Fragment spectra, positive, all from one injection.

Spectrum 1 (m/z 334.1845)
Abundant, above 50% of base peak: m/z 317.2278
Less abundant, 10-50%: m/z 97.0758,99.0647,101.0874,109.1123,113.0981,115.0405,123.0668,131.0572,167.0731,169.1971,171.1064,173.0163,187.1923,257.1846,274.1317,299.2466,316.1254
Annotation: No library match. Formula: undetermined. Low-mass fragments fit 97.0758 C5H9N2+. Retention 13.9 min.

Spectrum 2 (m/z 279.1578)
Abundant, above 50% of base peak: m/z 149.0228 [C8H5O3+ loss of C8H18O],279.1559 [C16H23O4+ (precursor)]
Less abundant, 10-50%: m/z 123.0800 [C8H11O+ loss of C8H12O3],137.0955 [C9H13O+ loss of C7H10O3],191.1045,219.1858,233.1526 [C15H21O2+ loss of CH2O2],261.1087,261.1459,261.1800,261.2206
Low abundance, below 10%: m/z 95.0849 [C7H11+ loss of C9H12O4],109.0636 [C7H9O+ loss of C9H14O3],109.1006 [C8H13+ loss of C8H10O4],121.1007 [C9H13+ loss of C7H10O4],163.1121 [C11H15O+ loss of C5H8O3],219.1006 [C13H15O3+ loss of C3H8O],221.1134
Annotation: C16H23O4+; most likely C16H22O4 as [M+H]+. No structure assigned. Retention 14.1 min.
Ranked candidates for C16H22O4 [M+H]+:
- 0.16 Dibutyl phthalate, CCCCOC(=O)c1ccccc1C(=O)OCCCC
- 0.84 other

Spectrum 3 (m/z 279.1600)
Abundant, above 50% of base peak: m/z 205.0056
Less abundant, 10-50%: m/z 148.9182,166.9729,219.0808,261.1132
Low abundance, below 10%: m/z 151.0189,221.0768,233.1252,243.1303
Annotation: Best ion formula, uncertain: C16H23O4+. A better scan would help confirm this. Some main peaks are unassigned, so the spectrum may be mixed. Retention 14.0 min.

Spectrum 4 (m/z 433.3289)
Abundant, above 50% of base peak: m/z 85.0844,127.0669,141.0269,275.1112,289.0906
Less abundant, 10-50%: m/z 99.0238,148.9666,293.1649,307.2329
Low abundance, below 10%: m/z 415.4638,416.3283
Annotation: Best ion formula, uncertain: C27H45O4+. A better scan would help confirm this. Some main peaks are unassigned, so the spectrum may be mixed. Retention 14.3 min.

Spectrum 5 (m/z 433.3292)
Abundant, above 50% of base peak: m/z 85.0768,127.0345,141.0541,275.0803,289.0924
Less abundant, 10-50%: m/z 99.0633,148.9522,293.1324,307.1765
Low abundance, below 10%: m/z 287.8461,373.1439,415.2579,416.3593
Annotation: Best ion formula, uncertain: C27H45O4+. A better scan would help confirm this. Some main peaks are unassigned, so the spectrum may be mixed. Retention 14.1 min.

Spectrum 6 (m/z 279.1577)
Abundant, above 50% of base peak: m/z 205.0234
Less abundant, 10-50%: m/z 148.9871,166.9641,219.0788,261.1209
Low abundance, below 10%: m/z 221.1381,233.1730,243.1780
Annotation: The ion is C16H23O4+. A better scan would help confirm this. Some main peaks are unassigned, so the spectrum may be mixed. Retention 14.4 min.

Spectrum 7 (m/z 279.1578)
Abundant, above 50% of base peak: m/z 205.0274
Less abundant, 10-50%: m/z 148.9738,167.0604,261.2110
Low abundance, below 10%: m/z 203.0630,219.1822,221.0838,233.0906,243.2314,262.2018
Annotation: The ion is C16H23O4+. A better scan would help confirm this. Some main peaks are unassigned, so the spectrum may be mixed. Retention 13.8 min.

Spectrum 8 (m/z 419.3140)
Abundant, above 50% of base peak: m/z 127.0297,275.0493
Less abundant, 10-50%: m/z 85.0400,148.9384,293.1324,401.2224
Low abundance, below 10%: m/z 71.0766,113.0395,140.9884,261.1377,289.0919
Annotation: The ion is C26H43O4+. A better scan would help confirm this. Some main peaks are unassigned, so the spectrum may be mixed. Retention 13.8 min.

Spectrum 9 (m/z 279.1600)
Abundant, above 50% of base peak: m/z 149.0229 [C8H5O3+ loss of C8H18O],279.1566 [C16H23O4+ (precursor)]
Less abundant, 10-50%: m/z 261.1474 [C16H21O3+ loss of H2O],261.1848,261.2198
Low abundance, below 10%: m/z 109.1007 [C8H13+ loss of C8H10O4],121.1006 [C9H13+ loss of C7H10O4],123.0804 [C8H11O+ loss of C8H12O3],123.1163 [C9H15+ loss of C7H8O4],137.0960 [C9H13O+ loss of C7H10O3],139.1125 [C9H15O+ loss of C7H8O3],177.1288,191.1053 [C12H15O2+ loss of C4H8O2],219.1022 [C13H15O3+ loss of C3H8O],221.1157 [C13H17O3+ loss of C3H6O],233.1160 [C14H17O3+ loss of C2H6O],233.1543 [C15H21O2+ loss of CH2O2],261.1109
Annotation: C16H23O4+; most likely C16H22O4 as [M+H]+. No structure assigned. Retention 14.0 min.

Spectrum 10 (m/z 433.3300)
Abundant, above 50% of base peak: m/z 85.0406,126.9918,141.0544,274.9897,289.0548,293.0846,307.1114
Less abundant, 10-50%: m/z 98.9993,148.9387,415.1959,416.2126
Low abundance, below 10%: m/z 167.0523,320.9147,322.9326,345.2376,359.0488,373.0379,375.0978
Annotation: Best ion formula, uncertain: C27H45O4+. A better scan would help confirm this. Some main peaks are unassigned, so the spectrum may be mixed. Retention 13.7 min.

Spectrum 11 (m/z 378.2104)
Abundant, above 50% of base peak: m/z 97.0643 [C6H9O+],99.0435 [C5H7O2+],113.0600 [C6H9O2+],123.0802 [C8H11O+],141.0911 [C8H13O2+]
Less abundant, 10-50%: m/z 101.0583,106.1456,131.0687,204.0152 [C6H6NO7+ loss of C11H26O],251.0539,255.7669,360.1109,360.2164,360.2608
Annotation: Best ion formula, uncertain: C17H32NO8+. This spectrum alone may not be enough to confirm it. Retention 14.2 min.

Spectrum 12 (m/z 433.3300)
Abundant, above 50% of base peak: m/z 149.0227 [C8H5O3+]
Less abundant, 10-50%: m/z 98.9836
Low abundance, below 10%: m/z 167.0326 [C8H7O4+],208.9520,210.9487,415.3198 [C27H43O3+ loss of H2O]
Annotation: Best ion formula, uncertain: C27H45O4+. Retention 13.7 min.
Ranked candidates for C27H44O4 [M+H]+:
- 0.16 2-O-decyl 1-O-nonyl benzene-1,2-dicarboxylate, CCCCCCCCCCOC(=O)c1ccccc1C(=O)OCCCCCCCCC
- 0.84 other

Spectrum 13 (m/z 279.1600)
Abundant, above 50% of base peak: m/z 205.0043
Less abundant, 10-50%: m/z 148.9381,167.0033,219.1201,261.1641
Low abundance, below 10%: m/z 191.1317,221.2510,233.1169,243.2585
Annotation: Best ion formula, uncertain: C16H23O4+. A better scan would help confirm this. Some main peaks are unassigned, so the spectrum may be mixed. Retention 14.6 min.

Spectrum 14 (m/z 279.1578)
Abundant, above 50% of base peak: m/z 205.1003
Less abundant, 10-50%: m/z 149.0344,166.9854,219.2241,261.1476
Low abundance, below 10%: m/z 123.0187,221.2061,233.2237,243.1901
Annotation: The ion is C16H23O4+. A better scan would help confirm this. Retention 14.2 min.

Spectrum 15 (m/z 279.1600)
Abundant, above 50% of base peak: m/z 149.0228 [C8H5O3+ loss of C8H18O],279.1559 [C16H23O4+ (precursor)]
Low abundance, below 10%: m/z 95.0846 [C7H11+ loss of C9H12O4],109.1005 [C8H13+ loss of C8H10O4],111.0436 [C6H7O2+ loss of C10H16O2],121.1006 [C9H13+ loss of C7H10O4],123.0796 [C8H11O+ loss of C8H12O3],137.0957 [C9H13O+ loss of C7H10O3],191.1051,219.1002 [C13H15O3+ loss of C3H8O],219.1864,221.1146,233.1525 [C15H21O2+ loss of CH2O2],243.1366 [C16H19O2+ loss of 2 H2O],261.1103,261.1461,261.1833,261.2203
Annotation: C16H23O4+; most likely C16H22O4 as [M+H]+. No structure assigned. Retention 14.6 min.

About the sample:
Acquired on: LTQ Velos ETD
Method: LC-MS/MS lipidomics, positive mode
Run type: blank
Title: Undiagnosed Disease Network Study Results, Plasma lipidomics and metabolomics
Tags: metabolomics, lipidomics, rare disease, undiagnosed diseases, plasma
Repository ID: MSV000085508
